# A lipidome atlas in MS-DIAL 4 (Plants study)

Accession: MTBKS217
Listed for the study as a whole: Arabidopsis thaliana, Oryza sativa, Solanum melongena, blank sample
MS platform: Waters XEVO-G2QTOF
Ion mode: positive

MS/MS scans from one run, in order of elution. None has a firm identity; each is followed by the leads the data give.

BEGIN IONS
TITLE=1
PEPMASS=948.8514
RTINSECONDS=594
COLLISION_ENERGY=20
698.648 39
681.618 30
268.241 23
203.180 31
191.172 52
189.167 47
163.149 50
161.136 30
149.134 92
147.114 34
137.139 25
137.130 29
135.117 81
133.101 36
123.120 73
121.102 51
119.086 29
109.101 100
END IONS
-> Small ions: 163.149 C12H19+, 149.134 C11H17+, 119.086 C9H11+.

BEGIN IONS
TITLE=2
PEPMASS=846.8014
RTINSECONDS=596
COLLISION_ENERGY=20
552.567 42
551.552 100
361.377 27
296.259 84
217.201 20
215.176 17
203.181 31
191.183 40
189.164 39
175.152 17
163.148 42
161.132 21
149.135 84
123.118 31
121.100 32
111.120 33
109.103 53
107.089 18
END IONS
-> Small ions: 163.148 C12H19+, 123.118 C9H15+.

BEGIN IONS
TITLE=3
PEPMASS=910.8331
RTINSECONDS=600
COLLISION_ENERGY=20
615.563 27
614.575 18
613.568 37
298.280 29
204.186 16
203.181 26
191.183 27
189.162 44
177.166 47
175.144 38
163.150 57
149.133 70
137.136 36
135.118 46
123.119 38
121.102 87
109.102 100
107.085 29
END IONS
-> Small ions: 149.133 C11H17+, 109.102 C8H13+, 107.085 C8H11+.

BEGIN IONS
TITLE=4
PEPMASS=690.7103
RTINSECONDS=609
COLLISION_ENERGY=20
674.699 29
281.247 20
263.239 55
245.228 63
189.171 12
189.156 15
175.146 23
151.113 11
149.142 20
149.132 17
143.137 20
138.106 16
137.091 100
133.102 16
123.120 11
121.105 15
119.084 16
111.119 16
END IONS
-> Small ions: 151.113 C10H15O+, 149.132 C11H17+, 133.102 C10H13+.

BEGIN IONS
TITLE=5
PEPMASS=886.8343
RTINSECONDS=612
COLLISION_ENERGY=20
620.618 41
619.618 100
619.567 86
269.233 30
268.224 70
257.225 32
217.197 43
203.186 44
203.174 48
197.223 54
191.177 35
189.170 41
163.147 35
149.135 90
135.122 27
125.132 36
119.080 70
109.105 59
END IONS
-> Small ions: 125.132 C9H17+.

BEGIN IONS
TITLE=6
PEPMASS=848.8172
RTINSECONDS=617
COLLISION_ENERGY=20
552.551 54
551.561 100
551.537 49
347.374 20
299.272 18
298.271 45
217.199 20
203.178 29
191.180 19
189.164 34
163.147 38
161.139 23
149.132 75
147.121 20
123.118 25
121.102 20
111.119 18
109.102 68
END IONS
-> Small ions: 161.139 C6H17N4O+, 123.118 C9H15+, 109.102 C8H13+.

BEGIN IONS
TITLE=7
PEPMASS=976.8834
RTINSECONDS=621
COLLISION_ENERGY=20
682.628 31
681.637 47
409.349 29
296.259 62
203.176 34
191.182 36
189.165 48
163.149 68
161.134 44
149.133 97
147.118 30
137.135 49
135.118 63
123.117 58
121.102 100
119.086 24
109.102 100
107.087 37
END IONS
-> Small ions: 163.149 C12H19+, 161.134 C12H17+, 149.133 C11H17+, 147.118 C11H15+, 123.117 C9H15+, 119.086 C9H11+, 109.102 C8H13+, 107.087 C8H11+.

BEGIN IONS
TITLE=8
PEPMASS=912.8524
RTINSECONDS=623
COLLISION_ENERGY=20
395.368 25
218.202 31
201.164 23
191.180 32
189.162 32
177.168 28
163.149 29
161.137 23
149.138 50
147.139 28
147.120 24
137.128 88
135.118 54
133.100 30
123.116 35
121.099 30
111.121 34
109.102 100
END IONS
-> Small ions: 163.149 C12H19+, 147.139 C8H19O2+, 109.102 C8H13+.

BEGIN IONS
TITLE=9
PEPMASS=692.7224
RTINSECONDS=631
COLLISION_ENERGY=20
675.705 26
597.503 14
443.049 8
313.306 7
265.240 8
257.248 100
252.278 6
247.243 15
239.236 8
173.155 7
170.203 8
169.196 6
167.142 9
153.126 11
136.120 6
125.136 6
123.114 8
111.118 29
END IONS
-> Small ions: 169.196 C12H25+, 111.118 C8H15+. Ranked ion formulas (unconfirmed): C46H94NO2+ (55% of fragment height).

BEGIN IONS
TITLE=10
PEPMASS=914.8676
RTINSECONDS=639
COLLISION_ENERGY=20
620.623 30
619.610 75 C44H77N+•
415.440 18
296.265 32
296.254 63
257.222 30
217.195 19 C16H25+
203.176 25
191.184 27
189.164 42 C14H21+
163.149 29 C12H19+
149.132 100 C11H17+
135.117 37
123.119 26
121.102 64
112.113 18
111.115 21
109.101 54 C8H13+
END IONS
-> Best ion formula, uncertain: C63H112NO2+. This scan alone may not settle the call.

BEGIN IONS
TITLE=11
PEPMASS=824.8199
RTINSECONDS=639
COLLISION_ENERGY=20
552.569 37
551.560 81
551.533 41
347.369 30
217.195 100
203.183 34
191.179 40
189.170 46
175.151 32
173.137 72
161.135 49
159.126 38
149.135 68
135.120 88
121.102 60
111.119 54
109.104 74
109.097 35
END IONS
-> Best ion formula, uncertain: C56H106NO2+. Much of the strong signal is not assigned to this ion.

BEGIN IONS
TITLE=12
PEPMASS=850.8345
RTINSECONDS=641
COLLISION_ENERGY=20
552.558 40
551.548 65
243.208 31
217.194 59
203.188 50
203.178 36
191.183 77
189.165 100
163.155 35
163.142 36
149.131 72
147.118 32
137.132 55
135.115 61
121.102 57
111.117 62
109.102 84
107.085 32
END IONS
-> Small ions: 163.155 C6H19N4O+, 147.118 C11H15+, 111.117 C8H15+, 109.102 C8H13+.

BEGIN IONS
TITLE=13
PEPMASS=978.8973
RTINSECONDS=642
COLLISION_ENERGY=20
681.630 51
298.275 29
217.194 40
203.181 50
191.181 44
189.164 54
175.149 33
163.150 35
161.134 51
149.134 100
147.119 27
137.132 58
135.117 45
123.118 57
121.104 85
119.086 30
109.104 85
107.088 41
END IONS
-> Small ions: 149.134 C11H17+, 123.118 C9H15+, 119.086 C9H11+.

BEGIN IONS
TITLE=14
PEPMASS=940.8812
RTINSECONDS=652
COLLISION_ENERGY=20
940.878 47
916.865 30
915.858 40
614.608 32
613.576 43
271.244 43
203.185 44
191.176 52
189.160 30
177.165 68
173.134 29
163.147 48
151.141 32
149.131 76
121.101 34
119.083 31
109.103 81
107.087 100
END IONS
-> Small ions: 173.134 C13H17+, 107.087 C8H11+.

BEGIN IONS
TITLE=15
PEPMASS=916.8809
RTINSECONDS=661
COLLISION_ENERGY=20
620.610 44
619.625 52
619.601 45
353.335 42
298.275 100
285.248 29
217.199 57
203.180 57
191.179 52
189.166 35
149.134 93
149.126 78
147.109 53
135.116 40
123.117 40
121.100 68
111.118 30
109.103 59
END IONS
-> Small ions: 149.134 C11H17+, 111.118 C8H15+.

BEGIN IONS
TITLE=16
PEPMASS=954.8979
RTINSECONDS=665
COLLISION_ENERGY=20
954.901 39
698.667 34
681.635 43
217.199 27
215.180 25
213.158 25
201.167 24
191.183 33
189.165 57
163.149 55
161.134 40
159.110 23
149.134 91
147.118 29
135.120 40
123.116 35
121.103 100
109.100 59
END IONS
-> Small ions: 163.149 C12H19+, 161.134 C12H17+, 149.134 C11H17+, 147.118 C11H15+.

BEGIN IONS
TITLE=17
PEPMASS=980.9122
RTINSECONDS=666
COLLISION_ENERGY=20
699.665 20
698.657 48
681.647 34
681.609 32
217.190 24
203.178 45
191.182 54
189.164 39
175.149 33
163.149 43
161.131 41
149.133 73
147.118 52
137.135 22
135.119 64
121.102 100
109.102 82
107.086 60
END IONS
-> Small ions: 163.149 C12H19+, 149.133 C11H17+, 147.118 C11H15+, 109.102 C8H13+, 107.086 C8H11+.

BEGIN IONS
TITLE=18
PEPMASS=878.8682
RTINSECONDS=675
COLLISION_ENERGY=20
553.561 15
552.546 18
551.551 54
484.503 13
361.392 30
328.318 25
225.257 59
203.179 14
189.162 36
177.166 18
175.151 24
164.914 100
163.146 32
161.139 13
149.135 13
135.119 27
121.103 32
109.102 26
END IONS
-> Small ions: 109.102 C8H13+.

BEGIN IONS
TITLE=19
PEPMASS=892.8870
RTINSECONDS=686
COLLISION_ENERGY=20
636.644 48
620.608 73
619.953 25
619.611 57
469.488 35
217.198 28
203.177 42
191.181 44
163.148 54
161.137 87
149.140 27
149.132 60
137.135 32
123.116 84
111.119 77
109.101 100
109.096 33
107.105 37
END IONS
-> Small ions: 149.140 C5H17N4O+, 109.101 C8H13+.

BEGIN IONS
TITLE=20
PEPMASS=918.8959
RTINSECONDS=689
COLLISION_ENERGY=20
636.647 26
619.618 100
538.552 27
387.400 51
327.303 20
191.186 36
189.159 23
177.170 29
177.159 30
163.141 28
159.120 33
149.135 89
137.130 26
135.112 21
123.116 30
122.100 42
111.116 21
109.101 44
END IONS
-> No confident match or formula.

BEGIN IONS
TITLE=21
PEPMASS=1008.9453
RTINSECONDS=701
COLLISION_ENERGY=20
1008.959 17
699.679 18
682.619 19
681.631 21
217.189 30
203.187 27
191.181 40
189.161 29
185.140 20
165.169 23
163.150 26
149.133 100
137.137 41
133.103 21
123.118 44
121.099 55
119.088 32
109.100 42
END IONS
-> Small ions: 149.133 C11H17+, 133.103 C10H13+, 123.118 C9H15+.
